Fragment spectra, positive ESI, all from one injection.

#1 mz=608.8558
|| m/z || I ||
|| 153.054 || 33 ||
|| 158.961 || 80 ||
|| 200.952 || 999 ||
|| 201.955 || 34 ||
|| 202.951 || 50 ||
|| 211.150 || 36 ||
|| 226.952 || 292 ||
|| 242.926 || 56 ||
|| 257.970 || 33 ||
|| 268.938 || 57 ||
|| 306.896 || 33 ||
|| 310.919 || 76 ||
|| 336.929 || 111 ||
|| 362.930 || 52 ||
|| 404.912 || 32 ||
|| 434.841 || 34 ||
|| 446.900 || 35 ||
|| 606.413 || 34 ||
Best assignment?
Reads as inorganic or metal-containing ion. A better scan would help confirm this. RT = 791 s

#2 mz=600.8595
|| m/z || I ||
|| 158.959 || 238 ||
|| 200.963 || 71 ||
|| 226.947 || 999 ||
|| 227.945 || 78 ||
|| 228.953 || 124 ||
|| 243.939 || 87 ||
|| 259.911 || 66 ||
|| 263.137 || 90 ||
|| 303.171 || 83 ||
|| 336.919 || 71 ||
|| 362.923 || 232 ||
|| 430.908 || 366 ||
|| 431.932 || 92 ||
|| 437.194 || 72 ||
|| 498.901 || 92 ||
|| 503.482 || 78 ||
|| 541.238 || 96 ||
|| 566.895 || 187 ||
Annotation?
Reads as inorganic or metal-containing ion. A better scan would help confirm this. RT = 752 s

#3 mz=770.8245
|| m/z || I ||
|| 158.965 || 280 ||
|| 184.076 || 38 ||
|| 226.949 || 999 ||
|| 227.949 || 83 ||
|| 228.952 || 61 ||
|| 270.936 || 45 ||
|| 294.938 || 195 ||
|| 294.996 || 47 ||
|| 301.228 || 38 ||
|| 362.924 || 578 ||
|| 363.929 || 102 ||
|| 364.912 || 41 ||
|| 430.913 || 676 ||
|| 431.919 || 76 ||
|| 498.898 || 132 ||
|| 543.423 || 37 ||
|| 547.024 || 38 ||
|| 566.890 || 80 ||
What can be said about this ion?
Reads as salt cluster ion (C8H13O23S2Na10+). RT = 761 s

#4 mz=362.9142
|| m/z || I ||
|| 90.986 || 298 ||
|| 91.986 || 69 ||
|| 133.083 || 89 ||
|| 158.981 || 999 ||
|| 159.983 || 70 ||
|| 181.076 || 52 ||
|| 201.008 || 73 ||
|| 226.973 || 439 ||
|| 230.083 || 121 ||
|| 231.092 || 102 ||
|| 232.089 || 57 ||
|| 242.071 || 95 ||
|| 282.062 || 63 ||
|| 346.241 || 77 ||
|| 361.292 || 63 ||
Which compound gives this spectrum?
Reads as inorganic or metal-containing ion. A better scan would help confirm this. RT = 787 s

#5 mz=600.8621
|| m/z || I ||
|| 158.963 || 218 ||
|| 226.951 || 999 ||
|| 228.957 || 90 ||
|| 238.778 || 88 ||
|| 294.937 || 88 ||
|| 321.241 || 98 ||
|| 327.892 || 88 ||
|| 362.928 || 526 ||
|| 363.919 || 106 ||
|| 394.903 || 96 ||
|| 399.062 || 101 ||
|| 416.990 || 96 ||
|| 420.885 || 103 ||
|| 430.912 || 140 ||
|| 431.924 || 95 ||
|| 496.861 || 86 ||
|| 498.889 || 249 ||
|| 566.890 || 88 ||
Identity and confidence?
Reads as inorganic or metal-containing ion. A better scan would help confirm this. RT = 754 s

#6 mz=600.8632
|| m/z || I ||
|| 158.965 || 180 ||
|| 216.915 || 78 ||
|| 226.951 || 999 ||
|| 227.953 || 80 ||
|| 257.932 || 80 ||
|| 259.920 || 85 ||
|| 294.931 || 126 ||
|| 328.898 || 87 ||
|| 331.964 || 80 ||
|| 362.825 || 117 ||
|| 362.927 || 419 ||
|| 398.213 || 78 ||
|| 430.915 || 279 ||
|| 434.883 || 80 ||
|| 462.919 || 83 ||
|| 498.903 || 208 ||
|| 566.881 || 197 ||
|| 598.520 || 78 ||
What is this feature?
Reads as inorganic or metal-containing ion. A better scan would help confirm this. RT = 757 s

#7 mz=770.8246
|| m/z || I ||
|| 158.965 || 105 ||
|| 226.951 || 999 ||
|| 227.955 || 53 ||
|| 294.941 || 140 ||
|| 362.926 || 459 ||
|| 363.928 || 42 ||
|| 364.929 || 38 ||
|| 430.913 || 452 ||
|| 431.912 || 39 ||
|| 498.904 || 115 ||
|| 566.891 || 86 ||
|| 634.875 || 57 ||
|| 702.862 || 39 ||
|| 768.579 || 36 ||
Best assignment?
Reads as salt cluster ion (C8H13O23S2Na10+). RT = 789 s

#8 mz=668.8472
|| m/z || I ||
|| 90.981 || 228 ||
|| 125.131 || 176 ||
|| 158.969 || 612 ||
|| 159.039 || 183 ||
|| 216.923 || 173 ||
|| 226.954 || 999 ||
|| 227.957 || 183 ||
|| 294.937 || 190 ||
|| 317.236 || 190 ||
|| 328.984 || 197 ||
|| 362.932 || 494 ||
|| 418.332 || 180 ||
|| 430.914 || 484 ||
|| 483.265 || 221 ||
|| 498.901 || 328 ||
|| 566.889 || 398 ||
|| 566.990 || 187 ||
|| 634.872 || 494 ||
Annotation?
Reads as inorganic or metal-containing ion. A better scan would help confirm this. RT = 765 s

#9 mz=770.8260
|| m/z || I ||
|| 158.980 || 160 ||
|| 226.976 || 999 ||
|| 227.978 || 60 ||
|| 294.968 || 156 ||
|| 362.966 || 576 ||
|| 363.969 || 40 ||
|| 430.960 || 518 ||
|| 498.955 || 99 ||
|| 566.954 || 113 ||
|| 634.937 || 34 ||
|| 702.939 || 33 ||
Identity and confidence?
Reads as salt cluster ion (C8H13O23S2Na10+). A better scan would help confirm this. RT = 788 s

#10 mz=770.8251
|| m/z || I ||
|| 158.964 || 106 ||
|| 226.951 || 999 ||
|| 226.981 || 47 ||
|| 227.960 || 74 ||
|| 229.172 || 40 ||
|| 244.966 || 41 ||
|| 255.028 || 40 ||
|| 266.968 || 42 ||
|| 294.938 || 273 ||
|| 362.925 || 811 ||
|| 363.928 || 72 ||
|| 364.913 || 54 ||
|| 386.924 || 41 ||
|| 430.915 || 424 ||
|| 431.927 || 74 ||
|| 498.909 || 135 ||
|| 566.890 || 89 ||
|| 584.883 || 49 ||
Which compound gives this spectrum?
Reads as salt cluster ion (C8H13O23S2Na10+). RT = 762 s

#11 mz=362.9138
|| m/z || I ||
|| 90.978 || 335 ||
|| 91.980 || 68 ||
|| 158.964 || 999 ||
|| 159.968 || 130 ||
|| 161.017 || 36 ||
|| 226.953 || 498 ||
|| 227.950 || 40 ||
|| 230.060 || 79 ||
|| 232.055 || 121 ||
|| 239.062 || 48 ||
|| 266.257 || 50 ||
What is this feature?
Reads as inorganic or metal-containing ion. RT = 789 s

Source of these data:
Organism or sample type: Acropora yongei
MS platform: maXis
Study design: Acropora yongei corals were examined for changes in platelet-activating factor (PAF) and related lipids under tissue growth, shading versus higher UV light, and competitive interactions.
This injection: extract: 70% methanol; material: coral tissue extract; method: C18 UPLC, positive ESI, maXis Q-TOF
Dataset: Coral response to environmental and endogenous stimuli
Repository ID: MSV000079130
